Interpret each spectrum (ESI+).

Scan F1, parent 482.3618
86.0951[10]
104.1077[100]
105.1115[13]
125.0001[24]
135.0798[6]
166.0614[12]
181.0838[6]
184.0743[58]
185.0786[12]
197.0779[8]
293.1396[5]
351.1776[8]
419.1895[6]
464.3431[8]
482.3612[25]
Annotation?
A weak lead: LPC O-16:0, C24H52NO6P, [M+H]+. This ion alone may not settle the call. Confidence 0.54. RT = 6.9 min.
Peak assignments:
482.3612 C24H53NO6P+ (precursor)
184.0743 C5H15NO4P+
135.0798 C9H11O+
125.0001 C2H6O4P+
104.1077 C5H14NO+

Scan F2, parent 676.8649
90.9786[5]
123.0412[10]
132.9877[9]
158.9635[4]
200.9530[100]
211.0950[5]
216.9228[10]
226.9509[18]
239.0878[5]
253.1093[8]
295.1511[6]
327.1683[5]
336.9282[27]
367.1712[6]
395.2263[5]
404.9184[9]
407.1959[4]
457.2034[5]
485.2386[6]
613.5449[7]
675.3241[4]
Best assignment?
Likely inorganic or metal-containing ion. Confidence 0.80. RT = 12.1 min

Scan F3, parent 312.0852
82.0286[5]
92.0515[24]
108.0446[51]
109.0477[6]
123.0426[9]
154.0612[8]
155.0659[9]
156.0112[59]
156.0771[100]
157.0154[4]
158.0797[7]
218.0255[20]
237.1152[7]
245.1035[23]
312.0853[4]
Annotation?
Tentatively Sulfadimethoxine, COc1cc(NS(=O)(=O)c2ccc(N)cc2)nc(OC)n1 (C12H14N4O4S, [M+H]+). What was isolated is the M+1 isotope of that ion. Confidence 0.51. RT = 4.4 min

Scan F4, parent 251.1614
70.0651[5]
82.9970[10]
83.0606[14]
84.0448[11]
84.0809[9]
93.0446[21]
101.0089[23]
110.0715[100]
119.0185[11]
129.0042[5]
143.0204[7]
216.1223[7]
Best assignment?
Small ions: 84.0809 C5H10N+, 70.0651 C4H8N+. No confident formula. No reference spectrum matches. RT = 0.3 min

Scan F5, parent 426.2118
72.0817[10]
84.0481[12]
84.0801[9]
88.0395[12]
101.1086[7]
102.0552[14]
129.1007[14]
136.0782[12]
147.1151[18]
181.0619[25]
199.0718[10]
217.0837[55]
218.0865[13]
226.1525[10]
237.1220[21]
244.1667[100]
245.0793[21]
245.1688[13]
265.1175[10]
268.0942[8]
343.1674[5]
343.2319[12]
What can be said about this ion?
Small ions: 102.0552 C4H8NO2+, 101.1086 C5H13N2+, 88.0395 C3H6NO2+, 84.0801 C5H10N+, 72.0817 C4H10N+. No confident formula. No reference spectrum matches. RT = 2.9 min

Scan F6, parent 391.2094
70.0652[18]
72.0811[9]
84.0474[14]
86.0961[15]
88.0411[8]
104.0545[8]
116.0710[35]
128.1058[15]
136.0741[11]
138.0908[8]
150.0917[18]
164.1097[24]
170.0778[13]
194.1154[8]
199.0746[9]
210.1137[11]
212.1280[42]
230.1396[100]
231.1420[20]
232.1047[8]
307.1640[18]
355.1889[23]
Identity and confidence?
Ion C17H31N2O8+, likely [M+H]+ of C17H30N2O8; structure open. Class: Carboxylic acids and derivatives. This scan alone may not settle the call. Confidence 0.87. RT = 2.7 min.
Possible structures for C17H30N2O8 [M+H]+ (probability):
CC(C)CC(NCC(=O)C(O)C(O)C(O)CO)C(=O)N1CCCC1C(=O)O (in silico) (16%)
none of these (84%)
Peak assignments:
355.1889 C17H27N2O6+ (loss of 2 H2O)
230.1396 C11H20NO4+
212.1280 C11H18NO3+
210.1137 C11H16NO3+
199.0746 C13H11O2+
150.0917 C9H12NO+
138.0908 C8H12NO+
116.0710 C5H10NO2+
86.0961 C5H12N+
72.0811 C4H10N+
70.0652 C4H8N+

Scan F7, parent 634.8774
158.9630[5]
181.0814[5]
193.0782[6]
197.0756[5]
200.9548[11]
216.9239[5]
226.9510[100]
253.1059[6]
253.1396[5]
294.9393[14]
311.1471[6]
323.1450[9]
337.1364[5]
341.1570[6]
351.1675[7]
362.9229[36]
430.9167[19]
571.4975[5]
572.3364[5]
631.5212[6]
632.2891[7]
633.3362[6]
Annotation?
Likely inorganic or metal-containing ion. This scan alone may not settle the call. Confidence 0.77. RT = 11.2 min

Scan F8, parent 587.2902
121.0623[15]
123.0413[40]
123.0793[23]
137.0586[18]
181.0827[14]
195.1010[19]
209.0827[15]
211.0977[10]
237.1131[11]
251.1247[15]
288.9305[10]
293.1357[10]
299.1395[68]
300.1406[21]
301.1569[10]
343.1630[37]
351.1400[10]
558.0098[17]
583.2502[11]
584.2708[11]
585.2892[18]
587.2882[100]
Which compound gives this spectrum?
Best ion formula, uncertain: C33H39N4O6+. This scan alone may not settle the call. Confidence 0.72. RT = 5.3 min.
Possible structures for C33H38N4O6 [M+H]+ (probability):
CC=C1C(=Cc2[nH]c(C=c3[nH]c(=CC4=NC(=O)C(CC)=C4C)c(C)c3CCC(=O)O)c(CCC(=O)O)c2C)N=C(O)C1C (18%)
CCC1=C(C)C(C=c2[nH]c(=Cc3[nH]c(C=C4NC(=O)C(C)=C4CC)c(C)c3CCC(=O)O)c(CCC(=O)O)c2C)=NC1=O (6%)
none of these (76%)
Peak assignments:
587.2882 C33H39N4O6+ (precursor)
351.1400 C25H19O2+
343.1630 C14H23N4O6+
301.1569 C17H21N2O3+
299.1395 C17H19N2O3+
293.1357 C14H19N3O4+•
251.1247 C9H19N2O6+
181.0827 C5H13N2O5+
137.0586 C6H7N3O+•
123.0793 C6H9N3+•

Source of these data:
Species: Homo sapiens
Acquired on: maXis
Sample metadata: clinical group: ulcerative colitis; material: feces
Dataset: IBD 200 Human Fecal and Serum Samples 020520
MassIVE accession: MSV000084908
